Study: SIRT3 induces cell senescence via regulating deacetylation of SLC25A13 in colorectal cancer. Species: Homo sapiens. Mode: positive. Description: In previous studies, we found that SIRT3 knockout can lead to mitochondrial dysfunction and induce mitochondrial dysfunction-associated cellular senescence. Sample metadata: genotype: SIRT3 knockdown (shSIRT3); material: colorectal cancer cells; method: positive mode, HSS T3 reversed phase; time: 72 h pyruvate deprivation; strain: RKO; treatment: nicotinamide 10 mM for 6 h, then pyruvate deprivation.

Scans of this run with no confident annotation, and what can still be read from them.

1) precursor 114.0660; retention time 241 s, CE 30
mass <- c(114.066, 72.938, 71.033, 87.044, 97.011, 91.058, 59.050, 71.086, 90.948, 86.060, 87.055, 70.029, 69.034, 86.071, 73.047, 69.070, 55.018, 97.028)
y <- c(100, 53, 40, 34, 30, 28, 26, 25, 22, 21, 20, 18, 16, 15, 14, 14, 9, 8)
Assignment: Ion formula probably C4H8N3O+. The spectrum may be mixed.

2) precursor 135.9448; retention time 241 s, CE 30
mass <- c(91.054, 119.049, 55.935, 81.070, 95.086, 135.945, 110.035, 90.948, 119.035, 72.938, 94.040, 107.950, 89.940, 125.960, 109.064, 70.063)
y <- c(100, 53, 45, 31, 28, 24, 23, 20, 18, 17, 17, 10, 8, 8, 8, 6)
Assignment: Reads as inorganic or metal-containing ion. A better scan would help confirm this. Confidence 0.78. The spectrum may be mixed.

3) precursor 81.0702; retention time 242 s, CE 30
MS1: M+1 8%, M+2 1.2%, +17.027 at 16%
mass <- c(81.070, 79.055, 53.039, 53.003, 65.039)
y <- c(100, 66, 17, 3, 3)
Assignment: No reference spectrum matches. Formula: undetermined. Neutral losses: C2H4 to 53.039. By mass alone: 79.055 C6H7+.

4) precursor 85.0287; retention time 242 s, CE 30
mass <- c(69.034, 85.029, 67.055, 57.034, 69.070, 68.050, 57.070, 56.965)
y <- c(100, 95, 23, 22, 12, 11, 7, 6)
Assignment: Ion formula probably C4H5O2+. The spectrum may be mixed.

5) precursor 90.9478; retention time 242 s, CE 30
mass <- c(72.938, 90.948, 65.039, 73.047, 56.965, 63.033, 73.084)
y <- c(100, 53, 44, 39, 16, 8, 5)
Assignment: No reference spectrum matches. Formula: undetermined. Neutral losses: H2O to 72.938. The spectrum may be mixed.

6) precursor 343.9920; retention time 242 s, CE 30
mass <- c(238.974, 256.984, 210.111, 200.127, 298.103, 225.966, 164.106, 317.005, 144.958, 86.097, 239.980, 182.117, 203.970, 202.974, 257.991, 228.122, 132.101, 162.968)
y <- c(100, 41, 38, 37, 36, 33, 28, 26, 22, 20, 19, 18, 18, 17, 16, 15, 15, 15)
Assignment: Reads as inorganic or metal-containing ion. A better scan would help confirm this. Confidence 0.78.

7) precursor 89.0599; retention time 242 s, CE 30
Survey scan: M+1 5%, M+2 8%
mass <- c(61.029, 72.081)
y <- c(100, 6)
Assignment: Ion C4H9O2+, likely [M+H]+ of C4H8O2; structure open. Confidence 0.76.
Possible structures for C4H8O2 [M+H]+ (probability): Ethyl acetate, CCOC(C)=O, p=41%; 2-methoxy-3-methyloxirane, COC1OC1C, p=5%; 2-methyloxetan-2-ol, CC1(O)CCO1, p=4%; something else, p=50%
Peak formulas, by exact mass: 61.029 C2H5O2+

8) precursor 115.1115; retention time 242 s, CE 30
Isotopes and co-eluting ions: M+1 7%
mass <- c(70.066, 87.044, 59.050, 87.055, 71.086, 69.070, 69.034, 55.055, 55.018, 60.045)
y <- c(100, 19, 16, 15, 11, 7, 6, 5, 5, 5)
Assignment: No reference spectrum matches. Formula: undetermined. Neutral losses: C4H8 to 59.050. By mass alone: 71.086 C5H11+, 70.066 C4H8N+, 69.070 C5H9+. Commonly read as 70.066 (proline immonium), though other structures fit.
